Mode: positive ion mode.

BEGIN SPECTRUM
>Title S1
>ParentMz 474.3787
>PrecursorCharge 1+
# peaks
199.9396  4
202.2299  6
206.0509  19
206.0708  4
206.1373  4
236.1490  7 (C10H22NO5+)
264.1059  5
273.8190  27
284.0796  6
456.3682  100 (C26H50NO5+ (H2O lost))
457.3709  24
END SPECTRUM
Best ion formula, uncertain: C26H52NO6+. A better scan would help confirm this. Elutes at 37.6 min.

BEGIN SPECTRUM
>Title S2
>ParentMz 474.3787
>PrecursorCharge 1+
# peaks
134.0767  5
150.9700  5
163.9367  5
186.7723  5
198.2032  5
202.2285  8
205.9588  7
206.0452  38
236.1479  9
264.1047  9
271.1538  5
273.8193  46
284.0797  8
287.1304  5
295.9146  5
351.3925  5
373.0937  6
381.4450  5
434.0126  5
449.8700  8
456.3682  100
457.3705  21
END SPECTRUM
Best ion formula, uncertain: C26H52NO6+. A better scan would help confirm this. Elutes at 37.8 min.

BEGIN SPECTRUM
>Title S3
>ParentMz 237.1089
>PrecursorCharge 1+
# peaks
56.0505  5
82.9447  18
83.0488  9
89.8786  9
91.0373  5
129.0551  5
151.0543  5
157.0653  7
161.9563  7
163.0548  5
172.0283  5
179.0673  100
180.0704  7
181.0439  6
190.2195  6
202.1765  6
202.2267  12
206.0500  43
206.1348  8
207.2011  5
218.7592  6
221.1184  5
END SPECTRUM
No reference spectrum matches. Formula: undetermined. Elutes at 38.0 min.

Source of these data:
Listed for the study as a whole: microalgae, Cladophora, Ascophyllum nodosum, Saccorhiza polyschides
Acquired on: LTQ Orbitrap
Sample metadata: material: microalgal culture extract; strain: CCAP 66-21A; extract: ethyl acetate
Study: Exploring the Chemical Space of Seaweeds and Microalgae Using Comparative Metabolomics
